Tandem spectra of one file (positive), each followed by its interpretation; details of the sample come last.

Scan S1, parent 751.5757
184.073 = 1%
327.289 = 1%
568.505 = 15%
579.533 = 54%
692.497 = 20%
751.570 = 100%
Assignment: Tentative composition C41H81N2NaO6P+. This scan alone may not settle the call. tR 6.1 min.

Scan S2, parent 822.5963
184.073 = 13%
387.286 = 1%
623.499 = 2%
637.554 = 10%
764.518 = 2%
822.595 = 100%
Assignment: Tentative composition C47H85NO8P+. This scan alone may not settle the call. Estimated probability 0.69. tR 6.2 min.
Peak assignments: 822.595 C47H85NO8P+ precursor; 764.518 C43H75NO8P+ (loss of C4H10); 184.073 C5H15NO4P+

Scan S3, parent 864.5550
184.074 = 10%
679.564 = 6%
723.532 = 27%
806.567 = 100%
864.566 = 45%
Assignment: Tentative composition C51H79NO8P+. This scan alone may not settle the call. tR 6.2 min.

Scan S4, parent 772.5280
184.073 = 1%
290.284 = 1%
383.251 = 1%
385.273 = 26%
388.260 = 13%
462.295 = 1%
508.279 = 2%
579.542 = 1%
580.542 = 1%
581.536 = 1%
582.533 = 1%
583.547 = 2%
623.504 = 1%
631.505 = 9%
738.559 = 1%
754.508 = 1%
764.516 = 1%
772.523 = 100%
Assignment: Probably PE O-40:9, C45H74NO7P, as [M+H]+. Estimated probability 0.71. tR 6.2 min.
Peak assignments: 772.523 C45H75NO7P+ precursor; 583.547 C40H71O2+; 508.279 C27H43NO6P+; 388.260 C20H39NO4P+

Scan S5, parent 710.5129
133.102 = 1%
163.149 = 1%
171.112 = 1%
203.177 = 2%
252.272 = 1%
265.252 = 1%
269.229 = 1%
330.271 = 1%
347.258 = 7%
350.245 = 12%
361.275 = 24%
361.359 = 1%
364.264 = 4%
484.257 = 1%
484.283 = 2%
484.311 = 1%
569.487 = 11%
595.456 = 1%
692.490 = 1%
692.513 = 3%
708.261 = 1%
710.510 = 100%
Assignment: Tentative composition C40H73NO7P+. tR 6.4 min.
Peak assignments: 710.510 C40H73NO7P+ precursor; 484.283 C25H43NO6P+; 364.264 C25H34NO+; 361.275 C23H37O3+; 350.245 C17H37NO4P+; 347.258 C22H35O3+; 163.149 C12H19+

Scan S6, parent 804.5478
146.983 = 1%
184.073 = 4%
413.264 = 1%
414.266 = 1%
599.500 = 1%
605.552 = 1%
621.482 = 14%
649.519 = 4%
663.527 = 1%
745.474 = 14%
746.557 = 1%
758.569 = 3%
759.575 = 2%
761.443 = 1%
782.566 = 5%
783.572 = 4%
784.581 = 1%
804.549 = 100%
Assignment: The ion is C44H80NNaO8P+. Class: Glycerophospholipids. Estimated probability 0.99. tR 6.4 min.
Peak assignments: 804.549 C44H80NNaO8P+ precursor; 745.474 C41H71NaO8P+ (loss of C3H9N)

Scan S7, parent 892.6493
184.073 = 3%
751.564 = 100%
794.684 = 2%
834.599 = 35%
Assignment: Tentatively the lipid SHexCer 42:2;O2 (C48H91NO11S, [M+H]+). What was isolated is the M+2 isotope of that ion. Estimated probability 0.66. tR 6.6 min.

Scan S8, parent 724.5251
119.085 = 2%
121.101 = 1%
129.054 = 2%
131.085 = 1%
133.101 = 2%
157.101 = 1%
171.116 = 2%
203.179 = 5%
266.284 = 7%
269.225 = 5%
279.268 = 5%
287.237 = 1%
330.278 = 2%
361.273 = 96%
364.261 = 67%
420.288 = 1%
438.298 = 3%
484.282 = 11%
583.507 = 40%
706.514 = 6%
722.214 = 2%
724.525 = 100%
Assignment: Tentatively the lipid PE O-36:5 (C41H74NO7P, [M+H]+). Estimated probability 0.59. tR 6.6 min.
Peak assignments: 724.525 C41H75NO7P+ precursor; 706.514 C41H73NO6P+ (loss of H2O); 583.507 C39H67O3+; 484.282 C25H43NO6P+; 364.261 C18H39NO4P+; 361.273 C23H37O3+; 279.268 C19H35O+; 269.225 C20H29+; 266.284 C18H36N+; 203.179 C15H23+

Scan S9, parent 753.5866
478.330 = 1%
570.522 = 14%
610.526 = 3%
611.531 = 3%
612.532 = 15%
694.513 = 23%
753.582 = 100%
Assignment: Mass differences fit C3H9N to 694.513. Candidate ion formulas, none certain: C43H82N2O6P+, score 0.09. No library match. tR 6.6 min.

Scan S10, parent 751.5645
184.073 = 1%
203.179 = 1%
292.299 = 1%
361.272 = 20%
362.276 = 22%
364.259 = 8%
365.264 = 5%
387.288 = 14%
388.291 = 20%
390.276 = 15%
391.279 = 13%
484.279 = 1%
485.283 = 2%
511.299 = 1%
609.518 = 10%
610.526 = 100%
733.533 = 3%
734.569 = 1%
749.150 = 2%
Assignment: Tentative composition C44H80O7P+. Another ion of the same compound would help confirm this. Estimated probability 0.54. tR 6.7 min.
Peak assignments: 390.276 C24H38O4+•; 387.288 C25H39O3+; 361.272 C23H37O3+

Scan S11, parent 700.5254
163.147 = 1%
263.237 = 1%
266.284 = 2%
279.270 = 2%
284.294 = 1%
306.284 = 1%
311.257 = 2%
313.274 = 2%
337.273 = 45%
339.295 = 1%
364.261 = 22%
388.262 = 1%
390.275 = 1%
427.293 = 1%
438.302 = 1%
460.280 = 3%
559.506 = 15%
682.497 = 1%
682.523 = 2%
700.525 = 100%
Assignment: Tentatively the lipid PE O-34:3 (C39H74NO7P, [M+H]+). Estimated probability 0.58. tR 6.8 min.
Peak assignments: 700.525 C39H75NO7P+ precursor; 559.506 C37H67O3+; 460.280 C23H43NO6P+; 337.273 C21H37O3+; 313.274 C19H37O3+; 311.257 C19H35O3+; 266.284 C18H36N+

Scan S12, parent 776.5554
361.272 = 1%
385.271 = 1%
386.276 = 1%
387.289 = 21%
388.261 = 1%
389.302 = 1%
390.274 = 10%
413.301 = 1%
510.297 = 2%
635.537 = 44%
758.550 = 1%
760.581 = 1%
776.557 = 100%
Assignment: The ion is C45H79NO7P+. tR 6.8 min.

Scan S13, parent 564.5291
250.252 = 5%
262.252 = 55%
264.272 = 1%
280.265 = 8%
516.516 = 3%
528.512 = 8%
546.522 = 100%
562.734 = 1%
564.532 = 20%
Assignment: Tentatively the lipid Cer 36:2;O2 (C36H69NO3, [M+H]+). Estimated probability 0.58. tR 6.9 min.
Peak assignments: 564.532 C36H70NO3+ precursor; 546.522 C36H68NO2+ (loss of H2O); 528.512 C36H66NO+ (loss of 2 H2O); 280.265 C18H34NO+; 262.252 C18H32N+; 250.252 C17H32N+

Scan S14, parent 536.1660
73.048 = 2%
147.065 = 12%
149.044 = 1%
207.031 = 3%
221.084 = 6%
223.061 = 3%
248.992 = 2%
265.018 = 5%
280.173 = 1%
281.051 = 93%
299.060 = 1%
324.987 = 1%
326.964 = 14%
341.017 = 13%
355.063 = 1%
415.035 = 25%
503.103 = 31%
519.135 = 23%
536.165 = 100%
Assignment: Reads as siloxane background ion. Estimated probability 0.95. tR 6.9 min.

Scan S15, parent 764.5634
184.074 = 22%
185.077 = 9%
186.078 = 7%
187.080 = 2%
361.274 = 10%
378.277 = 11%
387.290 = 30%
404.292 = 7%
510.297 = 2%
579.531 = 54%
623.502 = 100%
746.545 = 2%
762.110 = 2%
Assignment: Tentative composition C44H79NO7P+. This scan alone may not settle the call. Estimated probability 0.58. tR 7.0 min.
Peak assignments: 404.292 C21H43NO4P+; 387.290 C25H39O3+; 361.274 C23H37O3+; 186.078 C8H12NO4+; 184.074 C5H15NO4P+

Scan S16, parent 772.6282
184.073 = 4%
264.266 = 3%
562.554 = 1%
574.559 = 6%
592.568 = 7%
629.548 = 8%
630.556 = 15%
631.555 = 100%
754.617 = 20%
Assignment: Probably HexCer 38:1;O3, C44H85NO9, as [M+H]+. This scan alone may not settle the call. Estimated probability 0.87. tR 7.2 min.
Peak assignments: 754.617 C44H84NO8+ (loss of H2O); 631.555 C37H75O7+; 630.556 C41H74O4+•; 629.548 C41H73O4+; 592.568 C38H74NO3+; 574.559 C38H72NO2+

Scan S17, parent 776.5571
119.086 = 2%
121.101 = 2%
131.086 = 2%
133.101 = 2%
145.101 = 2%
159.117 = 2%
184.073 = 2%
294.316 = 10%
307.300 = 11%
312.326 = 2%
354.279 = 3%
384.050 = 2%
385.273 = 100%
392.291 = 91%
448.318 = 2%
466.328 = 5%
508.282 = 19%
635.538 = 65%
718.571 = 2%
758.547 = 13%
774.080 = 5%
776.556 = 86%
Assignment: Tentatively the lipid PE O-40:7 (C45H78NO7P, [M+H]+). Estimated probability 0.51. tR 7.2 min.
Peak assignments: 776.556 C45H79NO7P+ precursor; 758.547 C45H77NO6P+ (loss of H2O); 508.282 C27H43NO6P+; 392.291 C20H43NO4P+; 307.300 C21H39O+; 294.316 C20H40N+

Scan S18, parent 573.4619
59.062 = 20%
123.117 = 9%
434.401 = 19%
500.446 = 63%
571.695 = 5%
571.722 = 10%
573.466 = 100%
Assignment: Tentative composition C35H66KO3+. Another ion of the same compound would help confirm this. tR 7.3 min.

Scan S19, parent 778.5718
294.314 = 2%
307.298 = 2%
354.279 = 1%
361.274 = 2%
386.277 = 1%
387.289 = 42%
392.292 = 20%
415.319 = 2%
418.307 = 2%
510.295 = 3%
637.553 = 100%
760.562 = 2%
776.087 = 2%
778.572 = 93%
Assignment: The ion is C45H81NO7P+. tR 7.3 min.

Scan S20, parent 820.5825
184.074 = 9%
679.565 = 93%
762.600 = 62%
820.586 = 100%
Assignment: Tentative composition C47H83NO8P+. Class: Glycerophospholipids. Estimated probability 0.88. tR 7.5 min.
Peak assignments: 820.586 C47H83NO8P+ precursor; 679.565 C45H75O4+; 184.074 C5H15NO4P+

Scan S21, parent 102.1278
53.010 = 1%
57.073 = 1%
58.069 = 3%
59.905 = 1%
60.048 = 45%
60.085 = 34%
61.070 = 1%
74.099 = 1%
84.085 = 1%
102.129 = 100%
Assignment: Tentative composition C6H16N+. tR 7.5 min.

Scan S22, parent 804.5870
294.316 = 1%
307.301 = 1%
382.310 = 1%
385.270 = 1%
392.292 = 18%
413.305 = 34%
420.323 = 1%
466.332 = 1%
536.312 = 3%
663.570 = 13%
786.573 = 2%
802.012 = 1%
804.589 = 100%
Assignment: Tentatively the lipid PE O-42:7 (C47H82NO7P, [M+H]+). Estimated probability 0.63. tR 7.6 min.
Peak assignments: 804.589 C47H83NO7P+ precursor; 536.312 C29H47NO6P+

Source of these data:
Sample origin: Mus musculus
Study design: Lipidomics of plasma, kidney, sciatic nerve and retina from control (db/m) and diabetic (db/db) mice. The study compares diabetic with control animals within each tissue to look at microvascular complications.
Health: diabetic
Material: retina
Genotype: db/db
Enos background: +/+
Title: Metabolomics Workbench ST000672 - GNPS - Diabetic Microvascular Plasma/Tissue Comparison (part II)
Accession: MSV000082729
